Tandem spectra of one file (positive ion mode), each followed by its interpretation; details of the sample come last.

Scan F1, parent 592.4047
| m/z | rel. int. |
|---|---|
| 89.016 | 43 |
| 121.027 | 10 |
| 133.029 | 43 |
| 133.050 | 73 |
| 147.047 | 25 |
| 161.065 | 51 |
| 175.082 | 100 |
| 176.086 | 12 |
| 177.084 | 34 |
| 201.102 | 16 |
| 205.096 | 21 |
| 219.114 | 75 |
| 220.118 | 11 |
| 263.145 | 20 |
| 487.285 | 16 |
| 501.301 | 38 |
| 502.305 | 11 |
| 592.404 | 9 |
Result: Not annotated. tR 3.1 min.

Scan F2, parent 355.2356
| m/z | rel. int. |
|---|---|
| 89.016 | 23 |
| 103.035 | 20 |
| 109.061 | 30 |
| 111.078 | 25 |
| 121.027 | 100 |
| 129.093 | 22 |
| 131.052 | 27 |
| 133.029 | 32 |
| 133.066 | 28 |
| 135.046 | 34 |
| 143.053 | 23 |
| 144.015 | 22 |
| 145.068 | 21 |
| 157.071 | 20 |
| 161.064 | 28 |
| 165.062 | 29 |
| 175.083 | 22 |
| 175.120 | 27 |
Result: No annotation. tR 3.0 min.

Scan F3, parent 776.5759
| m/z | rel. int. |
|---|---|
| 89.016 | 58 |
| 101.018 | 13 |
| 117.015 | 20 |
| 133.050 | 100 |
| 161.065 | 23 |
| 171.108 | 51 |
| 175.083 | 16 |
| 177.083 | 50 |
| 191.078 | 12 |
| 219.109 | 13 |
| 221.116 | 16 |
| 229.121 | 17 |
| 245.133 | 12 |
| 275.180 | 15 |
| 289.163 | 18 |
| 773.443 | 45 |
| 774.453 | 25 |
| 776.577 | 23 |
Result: No confident match or formula. tR 3.6 min.

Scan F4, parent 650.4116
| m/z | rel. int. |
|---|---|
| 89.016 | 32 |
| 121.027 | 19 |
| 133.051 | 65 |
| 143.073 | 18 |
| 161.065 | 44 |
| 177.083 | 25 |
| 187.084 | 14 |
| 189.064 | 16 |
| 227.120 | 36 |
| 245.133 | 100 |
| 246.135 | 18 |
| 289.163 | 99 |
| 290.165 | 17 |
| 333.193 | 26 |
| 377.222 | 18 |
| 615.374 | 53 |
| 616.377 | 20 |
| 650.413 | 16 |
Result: Neutral losses: H2O + NH3 to 615.374. tR 3.0 min.

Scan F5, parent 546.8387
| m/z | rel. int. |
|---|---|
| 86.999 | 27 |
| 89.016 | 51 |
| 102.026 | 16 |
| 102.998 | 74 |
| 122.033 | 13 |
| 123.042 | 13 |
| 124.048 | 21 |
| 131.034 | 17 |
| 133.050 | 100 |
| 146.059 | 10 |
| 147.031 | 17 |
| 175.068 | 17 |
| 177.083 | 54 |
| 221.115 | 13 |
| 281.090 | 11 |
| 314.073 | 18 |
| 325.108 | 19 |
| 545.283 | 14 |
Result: Low-mass fragments fit 131.034 C5H7O4+. tR 2.6 min.

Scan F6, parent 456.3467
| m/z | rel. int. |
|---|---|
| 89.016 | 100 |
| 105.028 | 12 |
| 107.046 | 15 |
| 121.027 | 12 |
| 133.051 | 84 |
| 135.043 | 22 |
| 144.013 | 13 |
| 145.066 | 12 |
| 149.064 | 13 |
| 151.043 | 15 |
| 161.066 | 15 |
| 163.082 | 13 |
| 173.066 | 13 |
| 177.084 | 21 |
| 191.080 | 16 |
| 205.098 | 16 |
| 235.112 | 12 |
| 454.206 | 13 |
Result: Not annotated. tR 3.2 min.

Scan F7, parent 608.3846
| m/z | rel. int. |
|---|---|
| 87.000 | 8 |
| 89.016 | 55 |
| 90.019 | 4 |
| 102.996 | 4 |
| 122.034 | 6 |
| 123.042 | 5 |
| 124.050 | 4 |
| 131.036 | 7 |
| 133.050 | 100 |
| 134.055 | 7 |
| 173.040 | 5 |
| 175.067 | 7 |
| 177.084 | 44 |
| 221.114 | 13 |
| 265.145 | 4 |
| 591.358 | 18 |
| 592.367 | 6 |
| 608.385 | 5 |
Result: Neutral losses: NH3 to 591.358. tR 2.4 min.

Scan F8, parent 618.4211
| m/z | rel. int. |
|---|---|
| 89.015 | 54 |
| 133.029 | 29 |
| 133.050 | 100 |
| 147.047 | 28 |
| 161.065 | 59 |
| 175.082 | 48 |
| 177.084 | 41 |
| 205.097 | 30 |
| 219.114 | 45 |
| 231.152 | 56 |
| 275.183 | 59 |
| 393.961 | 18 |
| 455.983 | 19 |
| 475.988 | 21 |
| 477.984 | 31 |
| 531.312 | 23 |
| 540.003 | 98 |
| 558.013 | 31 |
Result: Best ion formula, uncertain: C32H60NO10+. This spectrum alone may not be enough to confirm it. Much of the strong signal is not assigned to this ion. tR 3.4 min.

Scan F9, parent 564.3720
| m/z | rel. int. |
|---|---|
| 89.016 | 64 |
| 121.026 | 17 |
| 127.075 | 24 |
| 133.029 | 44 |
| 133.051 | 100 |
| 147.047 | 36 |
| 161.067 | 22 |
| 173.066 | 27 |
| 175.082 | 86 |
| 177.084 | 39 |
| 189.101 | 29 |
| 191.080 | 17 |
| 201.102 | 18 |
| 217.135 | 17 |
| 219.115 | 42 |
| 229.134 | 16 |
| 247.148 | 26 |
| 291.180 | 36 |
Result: Low-mass fragments fit 127.075 C7H11O2+. tR 2.8 min.

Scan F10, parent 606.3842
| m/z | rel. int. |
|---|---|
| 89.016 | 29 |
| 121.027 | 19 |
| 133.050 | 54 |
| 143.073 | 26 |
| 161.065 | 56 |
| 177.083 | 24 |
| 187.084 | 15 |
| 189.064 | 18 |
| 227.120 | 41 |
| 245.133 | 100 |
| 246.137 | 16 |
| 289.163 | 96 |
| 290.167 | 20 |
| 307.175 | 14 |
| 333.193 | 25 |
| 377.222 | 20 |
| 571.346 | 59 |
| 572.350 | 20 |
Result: Neutral losses: H2O + NH3 to 571.346. tR 3.0 min.

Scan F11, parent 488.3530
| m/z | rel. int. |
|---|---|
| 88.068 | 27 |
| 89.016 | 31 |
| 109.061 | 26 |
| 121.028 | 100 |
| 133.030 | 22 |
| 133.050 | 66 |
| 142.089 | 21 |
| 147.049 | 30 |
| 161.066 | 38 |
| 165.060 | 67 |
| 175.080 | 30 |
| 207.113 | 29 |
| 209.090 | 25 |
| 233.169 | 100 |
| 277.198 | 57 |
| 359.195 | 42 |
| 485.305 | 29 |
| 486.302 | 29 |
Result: No confident match or formula. tR 3.5 min.

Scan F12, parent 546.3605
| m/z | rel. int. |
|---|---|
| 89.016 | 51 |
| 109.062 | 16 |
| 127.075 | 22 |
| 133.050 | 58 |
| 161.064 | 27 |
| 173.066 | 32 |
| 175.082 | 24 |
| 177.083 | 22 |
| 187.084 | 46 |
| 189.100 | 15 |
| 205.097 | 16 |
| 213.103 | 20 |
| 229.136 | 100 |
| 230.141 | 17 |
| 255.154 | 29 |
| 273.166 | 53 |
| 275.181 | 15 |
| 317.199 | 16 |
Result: Low-mass fragments fit 127.075 C7H11O2+. tR 3.1 min.

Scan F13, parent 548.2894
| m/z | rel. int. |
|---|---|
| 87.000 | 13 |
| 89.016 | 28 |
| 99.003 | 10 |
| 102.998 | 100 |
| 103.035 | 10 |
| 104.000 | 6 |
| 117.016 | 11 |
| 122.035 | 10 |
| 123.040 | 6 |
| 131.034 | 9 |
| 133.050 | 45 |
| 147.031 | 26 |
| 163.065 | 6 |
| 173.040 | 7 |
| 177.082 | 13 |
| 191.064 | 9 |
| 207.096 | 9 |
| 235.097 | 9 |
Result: Low-mass fragments fit 131.034 C5H7O4+, 122.035 C5H4N3O+. tR 2.5 min.

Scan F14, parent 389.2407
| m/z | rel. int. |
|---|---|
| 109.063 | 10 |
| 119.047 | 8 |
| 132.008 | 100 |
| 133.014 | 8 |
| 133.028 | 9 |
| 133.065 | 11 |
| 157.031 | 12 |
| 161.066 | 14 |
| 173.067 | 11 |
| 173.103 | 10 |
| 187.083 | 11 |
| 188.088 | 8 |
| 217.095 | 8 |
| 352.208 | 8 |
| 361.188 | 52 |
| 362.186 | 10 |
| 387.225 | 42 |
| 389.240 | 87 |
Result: Low-mass fragments fit 173.103 C6H13N4O2+. tR 2.8 min.

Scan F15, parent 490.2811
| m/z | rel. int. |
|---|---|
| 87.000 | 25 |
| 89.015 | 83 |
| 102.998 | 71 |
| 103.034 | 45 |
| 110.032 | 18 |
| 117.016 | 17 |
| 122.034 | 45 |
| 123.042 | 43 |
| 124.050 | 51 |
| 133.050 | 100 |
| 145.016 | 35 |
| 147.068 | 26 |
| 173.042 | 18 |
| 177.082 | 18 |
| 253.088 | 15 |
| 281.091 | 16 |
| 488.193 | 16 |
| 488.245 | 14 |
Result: Low-mass fragments fit 122.034 C5H4N3O+. tR 2.4 min.

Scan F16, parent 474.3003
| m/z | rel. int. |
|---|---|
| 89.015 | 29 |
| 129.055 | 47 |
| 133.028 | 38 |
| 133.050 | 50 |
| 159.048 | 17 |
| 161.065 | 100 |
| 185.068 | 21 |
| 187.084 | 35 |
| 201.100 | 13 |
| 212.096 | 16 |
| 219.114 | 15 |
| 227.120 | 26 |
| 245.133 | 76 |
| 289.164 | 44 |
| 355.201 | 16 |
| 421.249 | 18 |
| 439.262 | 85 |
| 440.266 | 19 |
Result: Neutral losses: H2O + NH3 to 439.262. Low-mass fragments fit 129.055 C6H9O3+. tR 2.9 min.

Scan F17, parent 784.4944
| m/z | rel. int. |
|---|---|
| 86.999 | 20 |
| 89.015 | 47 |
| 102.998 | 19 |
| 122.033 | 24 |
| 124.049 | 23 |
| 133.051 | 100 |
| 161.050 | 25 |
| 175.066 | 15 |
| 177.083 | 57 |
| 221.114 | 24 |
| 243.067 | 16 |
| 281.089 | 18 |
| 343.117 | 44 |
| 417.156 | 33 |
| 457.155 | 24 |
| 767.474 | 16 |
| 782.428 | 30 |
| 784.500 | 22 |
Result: No annotation. tR 2.6 min.

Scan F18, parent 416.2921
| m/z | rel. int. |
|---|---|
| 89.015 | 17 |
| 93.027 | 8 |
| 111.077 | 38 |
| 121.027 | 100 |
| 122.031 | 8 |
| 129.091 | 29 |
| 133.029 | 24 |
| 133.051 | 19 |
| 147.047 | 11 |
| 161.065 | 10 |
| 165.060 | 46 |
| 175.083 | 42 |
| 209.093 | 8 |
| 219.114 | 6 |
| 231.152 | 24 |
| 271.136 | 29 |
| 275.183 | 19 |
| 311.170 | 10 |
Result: Low-mass fragments fit 129.091 C7H13O2+. tR 3.0 min.

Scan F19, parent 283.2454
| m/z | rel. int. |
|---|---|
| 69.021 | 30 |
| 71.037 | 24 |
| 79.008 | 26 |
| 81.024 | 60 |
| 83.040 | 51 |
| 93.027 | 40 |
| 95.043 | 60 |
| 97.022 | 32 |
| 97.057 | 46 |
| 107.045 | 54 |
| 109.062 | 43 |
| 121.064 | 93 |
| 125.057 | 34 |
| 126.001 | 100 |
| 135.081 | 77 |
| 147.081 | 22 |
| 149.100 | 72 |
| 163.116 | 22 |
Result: Not annotated. tR 3.6 min.

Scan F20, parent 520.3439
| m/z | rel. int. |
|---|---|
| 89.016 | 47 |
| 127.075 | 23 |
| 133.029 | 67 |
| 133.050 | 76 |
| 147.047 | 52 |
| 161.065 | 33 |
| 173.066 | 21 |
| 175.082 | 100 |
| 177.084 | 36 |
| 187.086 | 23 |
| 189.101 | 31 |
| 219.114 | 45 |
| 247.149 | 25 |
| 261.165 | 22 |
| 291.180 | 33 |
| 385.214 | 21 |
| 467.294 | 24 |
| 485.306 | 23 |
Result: Neutral losses: H2O + NH3 to 485.306. Low-mass fragments fit 127.075 C7H11O2+. tR 2.8 min.

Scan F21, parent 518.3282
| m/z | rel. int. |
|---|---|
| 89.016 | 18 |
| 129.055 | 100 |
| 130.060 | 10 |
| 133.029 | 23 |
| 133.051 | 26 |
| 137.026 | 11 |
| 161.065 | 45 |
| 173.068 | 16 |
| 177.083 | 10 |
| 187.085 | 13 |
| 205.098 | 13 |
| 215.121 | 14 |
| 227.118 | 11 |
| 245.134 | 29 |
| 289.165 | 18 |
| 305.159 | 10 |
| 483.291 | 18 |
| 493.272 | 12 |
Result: Neutral losses: H2O + NH3 to 483.291. Low-mass fragments fit 129.055 C6H9O3+. tR 2.9 min.

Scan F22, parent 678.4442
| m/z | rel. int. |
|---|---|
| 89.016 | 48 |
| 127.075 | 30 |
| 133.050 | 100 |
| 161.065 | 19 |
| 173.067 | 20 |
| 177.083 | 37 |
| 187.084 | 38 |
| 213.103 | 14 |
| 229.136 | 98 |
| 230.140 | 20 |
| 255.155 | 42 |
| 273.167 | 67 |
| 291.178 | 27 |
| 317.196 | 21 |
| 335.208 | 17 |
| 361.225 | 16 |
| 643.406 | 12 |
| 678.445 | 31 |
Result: Neutral losses: H2O + NH3 to 643.406. Low-mass fragments fit 127.075 C7H11O2+. tR 3.1 min.

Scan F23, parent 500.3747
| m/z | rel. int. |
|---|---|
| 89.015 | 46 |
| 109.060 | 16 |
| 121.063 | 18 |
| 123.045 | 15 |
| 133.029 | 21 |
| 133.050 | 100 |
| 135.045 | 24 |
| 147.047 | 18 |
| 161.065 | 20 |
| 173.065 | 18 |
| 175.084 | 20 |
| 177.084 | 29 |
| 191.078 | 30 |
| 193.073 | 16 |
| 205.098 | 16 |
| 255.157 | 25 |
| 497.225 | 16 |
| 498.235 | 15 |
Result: Not annotated. tR 3.3 min.

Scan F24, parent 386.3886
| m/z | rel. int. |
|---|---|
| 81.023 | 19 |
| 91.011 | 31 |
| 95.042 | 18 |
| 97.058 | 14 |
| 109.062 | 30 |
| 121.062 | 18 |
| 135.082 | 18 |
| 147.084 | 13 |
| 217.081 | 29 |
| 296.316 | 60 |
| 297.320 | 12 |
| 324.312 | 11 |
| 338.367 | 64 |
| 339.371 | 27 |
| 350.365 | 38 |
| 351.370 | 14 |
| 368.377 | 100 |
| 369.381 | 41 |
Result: Neutral losses: H2O to 368.377. tR 3.6 min.

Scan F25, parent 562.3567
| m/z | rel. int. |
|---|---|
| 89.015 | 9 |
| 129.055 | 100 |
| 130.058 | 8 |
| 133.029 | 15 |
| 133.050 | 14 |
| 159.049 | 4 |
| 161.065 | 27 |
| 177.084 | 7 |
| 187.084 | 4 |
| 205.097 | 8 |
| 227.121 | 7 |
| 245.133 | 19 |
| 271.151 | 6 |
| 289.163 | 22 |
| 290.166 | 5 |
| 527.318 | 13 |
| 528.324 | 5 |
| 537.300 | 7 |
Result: Neutral losses: H2O + NH3 to 527.318. Low-mass fragments fit 129.055 C6H9O3+. tR 2.9 min.

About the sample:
Organism or sample type: Pseudo-nitzschia multistriata
Acquired on: impact HD
Material: culture supernatant (exometabolome)
Extract: methanol; C18 solid phase extraction
Study: Pseudo-nitzschia multistriata
Accession: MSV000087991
